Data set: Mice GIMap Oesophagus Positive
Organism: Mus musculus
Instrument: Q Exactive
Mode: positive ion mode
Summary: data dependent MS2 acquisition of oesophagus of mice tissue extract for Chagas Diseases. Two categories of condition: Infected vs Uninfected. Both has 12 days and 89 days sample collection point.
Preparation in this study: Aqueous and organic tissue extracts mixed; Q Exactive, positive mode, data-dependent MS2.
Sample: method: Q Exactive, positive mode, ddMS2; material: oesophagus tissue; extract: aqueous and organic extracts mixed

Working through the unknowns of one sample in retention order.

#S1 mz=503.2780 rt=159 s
strong (>30%): 55.0545 [C4H7+] 67.0543 [C5H7+] 79.0542 [C6H7+] 81.0334 [C5H5O+] 81.0698 [C6H9+] 95.0490 [C6H7O+] 107.0490 [C7H7O+] 109.1010 [C8H13+] 155.1064 [C9H15O2+] 173.1171 [C9H17O3+] 187.1326 [C10H19O3+] 193.1221 [C12H17O2+] 225.1482 [C13H21O3+] 307.2262 [C19H31O3+ (C5H12N2O4S lost)]
Annotation?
Ion formula probably C24H43N2O7S+.

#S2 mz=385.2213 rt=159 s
strong (>30%): 55.0545 [C4H7+] 83.0854 [C6H11+] 121.0647 [C8H9O+]
medium (5-30%): 55.0182 [C3H3O+] 67.0543 [C5H7+] 79.0542 [C6H7+] 81.0334 [C5H5O+] 81.0698 [C6H9+] 91.0542 [C7H7+] 93.0698 [C7H9+] 95.0854 [C7H11+] 107.0491 [C7H7O+] 149.0596 [C9H9O2+] 163.0752 [C10H11O2+]
What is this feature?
Ion formula probably C20H33O7+.

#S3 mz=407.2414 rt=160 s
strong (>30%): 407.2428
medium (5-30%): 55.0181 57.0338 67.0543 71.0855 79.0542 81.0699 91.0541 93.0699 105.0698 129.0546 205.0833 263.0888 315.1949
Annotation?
Low-mass fragments fit 129.0546 C6H9O3+, 105.0698 C8H9+, 93.0699 C7H9+, 91.0541 C7H7+, 81.0699 C6H9+, 79.0542 C6H7+, 71.0855 C5H11+, 67.0543 C5H7+, 57.0338 C3H5O+, 55.0181 C3H3O+. Formula: undetermined. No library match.

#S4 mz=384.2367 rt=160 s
strong (>30%): 224.1279 [C12H18NO3+ (C8H16O3 lost)] 384.2380 [C20H34NO6+ precursor]
medium (5-30%): 60.0446 [C2H6NO+] 67.0543 [C5H7+] 72.0808 [C4H10N+] 79.0542 [C6H7+] 81.0698 [C6H9+] 84.0807 [C5H10N+] 86.0963 [C5H12N+] 112.0756 [C6H10NO+] 128.1069 [C7H14NO+] 203.0272 338.1959 [C18H28NO5+ (C2H6O lost)] 350.2321
Annotation?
Ion formula probably C20H34NO6+.

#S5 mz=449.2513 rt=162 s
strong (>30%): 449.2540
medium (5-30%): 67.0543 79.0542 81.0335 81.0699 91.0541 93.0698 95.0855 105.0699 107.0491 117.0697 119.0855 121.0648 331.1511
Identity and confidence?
Low-mass fragments fit 121.0648 C8H9O+, 119.0855 C9H11+, 117.0697 C9H9+, 107.0491 C7H7O+, 105.0699 C8H9+, 95.0855 C7H11+, 93.0698 C7H9+, 91.0541 C7H7+, 81.0699 C6H9+, 81.0335 C5H5O+, 79.0542 C6H7+, 67.0543 C5H7+. Formula: undetermined. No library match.

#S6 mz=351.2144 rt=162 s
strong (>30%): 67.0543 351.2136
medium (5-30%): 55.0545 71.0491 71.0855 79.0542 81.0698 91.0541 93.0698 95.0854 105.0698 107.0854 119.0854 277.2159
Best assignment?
Low-mass fragments fit 119.0854 C9H11+, 107.0854 C8H11+, 105.0698 C8H9+, 95.0854 C7H11+, 93.0698 C7H9+, 91.0541 C7H7+, 81.0698 C6H9+, 79.0542 C6H7+, 71.0855 C5H11+, 71.0491 C4H7O+, 67.0543 C5H7+, 55.0545 C4H7+. Tentative formulas, best first: C18H32NaO5+ (score 0.27, explains 96%). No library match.

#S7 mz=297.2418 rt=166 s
strong (>30%): 67.0543 [C5H7+] 81.0698 [C6H9+] 95.0854 [C7H11+] 123.0803 [C8H11O+ (C10H22O2 lost)] 279.1946 279.2302
medium (5-30%): 55.0545 [C4H7+] 57.0701 [C4H9+] 69.0699 [C5H9+] 79.0542 [C6H7+] 91.0542 [C7H7+] 93.0698 [C7H9+] 107.0855 [C8H11+ (C10H22O3 lost)] 109.1011 [C8H13+ (C10H20O3 lost)]
Identity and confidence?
Ion formula C18H33O3+; adduct and structure open.

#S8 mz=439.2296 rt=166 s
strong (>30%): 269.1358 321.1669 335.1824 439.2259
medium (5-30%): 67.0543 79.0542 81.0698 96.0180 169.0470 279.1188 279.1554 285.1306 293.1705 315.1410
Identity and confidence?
Low-mass fragments fit 81.0698 C6H9+, 79.0542 C6H7+, 67.0543 C5H7+. Formula: undetermined. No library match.

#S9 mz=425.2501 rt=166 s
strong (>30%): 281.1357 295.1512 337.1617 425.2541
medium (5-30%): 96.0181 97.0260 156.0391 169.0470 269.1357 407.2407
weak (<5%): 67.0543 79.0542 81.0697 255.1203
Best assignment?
Tentative formulas, best first: C21H38NaO7+ (score 0.59, explains 100%). If right, neutral C21H38O7, [M+Na]+. Assuming C21H38NaO7+: assigned ions: 407.2407 C21H36NaO6+, 337.1617 C16H26NaO6+, 295.1512 C14H24NaO5+, 281.1357 C13H22NaO5+, 269.1357 C12H22NaO5+, 255.1203 C11H20NaO5+, 169.0470 C6H10NaO4+, 97.0260 C3H6NaO2+, 81.0697 C6H9+, 79.0542 C6H7+, 67.0543 C5H7+. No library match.

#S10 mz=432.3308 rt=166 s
strong (>30%): 55.0545 [C4H7+] 67.0543 [C5H7+] 71.0492 [C4H7O+] 79.0542 [C6H7+] 81.0334 [C5H5O+] 81.0698 [C6H9+] 83.0490 [C5H7O+] 91.0542 [C7H7+] 93.0698 [C7H9+] 95.0492 [C6H7O+] 95.0854 [C7H11+] 105.0698 [C8H9+] 109.1012 [C8H13+]
medium (5-30%): 107.0490 [C7H7O+]
What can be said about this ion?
Ion formula probably C23H46NO6+. This ion alone may not settle the call.

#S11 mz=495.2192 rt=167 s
strong (>30%): 67.0543 [C5H7+] 81.0699 [C6H9+] 181.0835 [C8H14NaO3+] 205.0835 [C10H14NaO3+] 233.0784 [C11H14NaO4+] 247.1307 [C13H20NaO3+] 263.0889 [C12H16NaO5+] 275.1253 [C14H20NaO4+] 277.1043 [C13H18NaO5+] 305.1357 [C15H22NaO5+ (C8H14O5 lost)] 319.1508 [C16H24NaO5+ (C7H12O5 lost)]
medium (5-30%): 79.0542 [C6H7+] 95.0103 [C3H4NaO2+] 147.0416 [C7H8NaO2+]
Identity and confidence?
Ion formula probably C23H36NaO10+.

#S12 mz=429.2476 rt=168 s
strong (>30%): 53.0390 [C4H5+] 55.0546 [C4H7+] 67.0543 [C5H7+] 69.0700 [C5H9+] 79.0542 [C6H7+] 81.0335 [C5H5O+] 81.0699 [C6H9+] 83.0491 [C5H7O+] 95.0491 [C6H7O+] 151.1117 [C10H15O+]
medium (5-30%): 55.0182 [C3H3O+] 91.0542 [C7H7+] 93.0698 [C7H9+] 97.0648 [C6H9O+]
Which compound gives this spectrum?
Ion formula probably C22H37O8+.

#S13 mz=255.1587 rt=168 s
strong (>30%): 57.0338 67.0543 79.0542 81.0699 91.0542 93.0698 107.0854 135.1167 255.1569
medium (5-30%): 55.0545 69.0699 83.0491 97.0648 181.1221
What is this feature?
Tentative formulas, best first: C14H23O4+ (score 0.89, explains 100%). Assuming C14H23O4+: main product ions: 181.1221 C11H17O2+, 135.1167 C10H15+, 107.0854 C8H11+, 97.0648 C6H9O+, 93.0698 C7H9+, 91.0542 C7H7+, 83.0491 C5H7O+, 81.0699 C6H9+, 79.0542 C6H7+, 69.0699 C5H9+, 67.0543 C5H7+, 57.0338 C3H5O+, 55.0545 C4H7+. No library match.

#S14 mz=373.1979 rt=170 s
strong (>30%): 85.0284 [C4H5O2+] 373.1983 [C20H30NaO5+ precursor]
medium (5-30%): 67.0543 [C5H7+] 79.0542 [C6H7+] 81.0699 [C6H9+] 86.0317 91.0542 [C7H7+] 105.0699 [C8H9+] 245.1147 [C13H18NaO3+ (C7H12O2 lost)] 355.2625
weak (<5%): 60.0810 93.0699 [C7H9+] 95.0855 [C7H11+] 119.0855 [C9H11+]
Annotation?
C20H30NaO5+; most likely C20H30O5 as [M+Na]+. No structure assigned.

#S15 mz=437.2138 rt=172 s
strong (>30%): 153.0521 [C6H10NaO3+] 277.1044 [C13H18NaO5+ (C8H16O3 lost)]
medium (5-30%): 55.0545 [C4H7+] 67.0543 [C5H7+] 69.0699 [C5H9+] 79.0542 [C6H7+] 81.0698 [C6H9+] 91.0543 [C7H7+] 93.0698 [C7H9+] 95.0102 [C3H4NaO2+] 95.0855 [C7H11+] 219.0992 [C11H16NaO3+] 247.1304 [C13H20NaO3+ (C8H14O5 lost)] 261.1462 [C14H22NaO3+ (C7H12O5 lost)]
Which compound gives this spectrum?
Ion formula probably C21H34NaO8+.

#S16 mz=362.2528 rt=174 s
strong (>30%): 55.0545 [C4H7+] 57.0338 [C3H5O+] 67.0543 [C5H7+] 69.0699 [C5H9+] 79.0542 [C6H7+] 81.0698 [C6H9+] 83.0854 [C6H11+] 91.0542 [C7H7+] 93.0699 [C7H9+] 95.0855 [C7H11+] 109.1012 [C8H13+]
medium (5-30%): 71.0492 [C4H7O+] 85.0283 [C4H5O2+] 121.1012
What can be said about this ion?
C18H36NO6+; most likely C18H32O6 as [M+NH4]+. No structure assigned.

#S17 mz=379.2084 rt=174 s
strong (>30%): 81.0698 [C6H9+] 209.1146 [C10H18NaO3+ (C9H14O3 lost)] 277.1407 [C14H22NaO4+ (C5H10O2 lost)] 333.1669 [C17H26NaO5+ (C2H6O lost)] 379.2079 [C19H32NaO6+ precursor]
medium (5-30%): 67.0543 [C5H7+] 79.0542 [C6H7+] 91.0542 [C7H7+] 93.0698 [C7H9+] 95.0854 [C7H11+] 205.0832 [C10H14NaO3+ (C9H18O3 lost)] 235.1308 [C12H20NaO3+ (C7H12O3 lost)] 303.1564 [C16H24NaO4+ (C3H8O2 lost)] 361.2375
Which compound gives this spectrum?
A weak lead: FA 18:3;O4 methyl ester, C19H32O6, [M+Na]+.

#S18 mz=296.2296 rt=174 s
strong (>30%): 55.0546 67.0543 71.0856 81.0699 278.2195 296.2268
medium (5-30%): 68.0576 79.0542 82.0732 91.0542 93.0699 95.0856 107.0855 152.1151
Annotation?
Ion formula C18H31O3+; adduct and structure open. Class: Fatty Acyls. What was isolated is the M+1 isotope of that ion.

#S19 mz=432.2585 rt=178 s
strong (>30%): 55.0546 [C4H7+] 67.0543 [C5H7+] 69.0336 [C4H5O+] 79.0542 [C6H7+] 81.0698 [C6H9+] 83.0491 [C5H7O+] 91.0542 [C7H7+] 93.0699 [C7H9+] 105.0699 [C8H9+] 111.0441 [C6H7O2+] 119.0854 [C9H11+]
medium (5-30%): 69.0700 [C5H9+] 95.0855 [C7H11+] 121.0646 [C8H9O+]
What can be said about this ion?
Ion formula probably C21H38NO8+.

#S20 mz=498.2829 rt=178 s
strong (>30%): 88.0392 [C3H6NO2+] 98.9841 [H4O4P+] 313.2734 [C19H37O3+ (C3H8NO6P lost)]
medium (5-30%): 57.0701 [C4H9+] 60.0446 [C2H6NO+] 71.0855 [C5H11+] 85.1011 [C6H13+] 86.0963 [C5H12N+] 95.0854 [C7H11+] 104.1069 [C5H14NO+] 106.0498 [C3H8NO3+] 155.0102 [C3H8O5P+] 184.0732 [C5H15NO4P+] 393.2396 [C19H38O6P+ (C3H7NO3 lost)]
What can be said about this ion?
A weak lead: LPS 16:0, C22H44NO9P, [M+H]+.

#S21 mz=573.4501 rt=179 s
strong (>30%): 55.0545 [C4H7+] 67.0543 [C5H7+] 69.0699 [C5H9+] 79.0542 [C6H7+] 81.0699 [C6H9+] 91.0542 [C7H7+] 93.0698 [C7H9+] 95.0855 [C7H11+] 105.0698 [C8H9+] 107.0855 [C8H11+] 119.0854 [C9H11+] 131.0854 [C10H11+] 387.3256 [C26H43O2+ (C8H19NaO3 lost)] 573.4505 [C34H62NaO5+ precursor]
Best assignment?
Ion formula probably C34H62NaO5+. This spectrum alone may not be enough to confirm it.

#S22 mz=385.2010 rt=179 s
strong (>30%): 313.1804 [C15H30NaO3S+ (C3H4O2 lost)] 385.2008 [C18H34NaO5S+ precursor]
medium (5-30%): 144.9929 [C3H6NaO3S+] 263.1982 [C15H28NaO2+ (C3H6O3S lost)]
weak (<5%): 55.0544 67.0543 81.0699 93.0699 95.0104 95.0854 130.0499 204.0306 293.2118 354.2080
Best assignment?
Ion formula probably C18H34NaO5S+.
Candidates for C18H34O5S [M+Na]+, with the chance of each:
CCCCCCCCCCCCOC(=O)CCS(=O)CCC(=O)O (in silico) 0.13
something else 0.87

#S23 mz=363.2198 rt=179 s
strong (>30%): 57.0702 [C4H9+] 71.0856 [C5H11+] 73.0284 [C3H5O2+] 105.0005 [C3H5O2S+]
medium (5-30%): 55.0182 [C3H3O+] 77.0056 [C2H5OS+] 85.1011 [C6H13+] 177.0215 [C6H9O4S+ (C12H26O lost)] 363.2144
weak (<5%): 58.9952 99.1168 169.1954 195.0317 241.2159
Best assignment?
Ion formula probably C18H35O5S+.
Candidates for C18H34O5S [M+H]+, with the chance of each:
CCCCCCCCCCCCOC(=O)CCS(=O)CCC(=O)O (in silico) 0.17
something else 0.83

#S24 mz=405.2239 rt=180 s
strong (>30%): 261.1097 [C13H18NaO4+ (C8H16O2 lost)] 317.1357 [C16H22NaO5+ (C5H12O lost)] 405.2237 [C21H34NaO6+ precursor]
medium (5-30%): 67.0543 [C5H7+] 81.0698 [C6H9+] 91.0542 [C7H7+] 93.0699 [C7H9+] 121.0257 [C5H6NaO2+] 147.0419 [C7H8NaO2+] 164.0807 179.0678 [C8H12NaO3+] 219.0989 [C11H16NaO3+ (C10H18O3 lost)] 287.1618 [C16H24NaO3+ (C5H10O3 lost)] 387.2137 [C21H32NaO5+ (H2O lost)]
Best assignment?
Ion formula probably C21H34NaO6+.

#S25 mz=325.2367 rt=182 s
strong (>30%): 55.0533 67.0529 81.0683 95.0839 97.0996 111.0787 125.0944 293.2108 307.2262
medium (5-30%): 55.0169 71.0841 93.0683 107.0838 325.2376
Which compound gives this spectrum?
Ion formula C19H33O4+; adduct and structure open. This scan alone may not settle the call.

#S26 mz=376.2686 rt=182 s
strong (>30%): 55.0545 [C4H7+] 67.0543 [C5H7+] 79.0542 [C6H7+] 81.0698 [C6H9+] 93.0698 [C7H9+] 95.0855 [C7H11+] 109.1011 [C8H13+] 121.1010
medium (5-30%): 57.0338 [C3H5O+] 69.0699 [C5H9+] 83.0855 [C6H11+] 85.0283 [C4H5O2+] 91.0542 [C7H7+] 97.1011 [C7H13+]
Annotation?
C19H38NO6+; most likely C19H34O6 as [M+NH4]+. No structure assigned.

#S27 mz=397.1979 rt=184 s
strong (>30%): 55.0545 [C4H7+] 67.0545 [C5H7+] 69.0699 [C5H9+] 71.0856 [C5H11+] 79.0543 [C6H7+] 81.0699 [C6H9+] 93.0700 [C7H9+] 95.0855 [C7H11+] 119.0854 [C9H11+] 121.0649 [C8H9O+] 195.0993 221.1149 237.0885 [C11H18KO3+ (C8H16O3 lost)] 397.1971 [C19H34KO6+ precursor]
Best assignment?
C19H34KO6+; most likely C19H34O6 as [M+K]+. No structure assigned. This ion alone may not settle the call.

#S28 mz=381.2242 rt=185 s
strong (>30%): 209.1148 [C10H18NaO3+ (C9H16O3 lost)] 221.1148 [C11H18NaO3+ (C8H16O3 lost)]
medium (5-30%): 95.0103 [C3H4NaO2+] 235.1302 [C12H20NaO3+ (C7H14O3 lost)] 381.2227 [C19H34NaO6+ precursor]
weak (<5%): 69.0698 79.0541 81.0700 [C6H9+] 95.0853 96.0182 121.0256 183.0991 195.0999 [C9H16NaO3+ (C10H18O3 lost)] 207.0990
What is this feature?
C19H34NaO6+; most likely C19H34O6 as [M+Na]+. No structure assigned.

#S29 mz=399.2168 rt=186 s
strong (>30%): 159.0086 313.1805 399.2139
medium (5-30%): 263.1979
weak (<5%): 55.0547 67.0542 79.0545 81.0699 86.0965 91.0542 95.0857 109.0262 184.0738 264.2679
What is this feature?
Formula: undetermined. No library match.
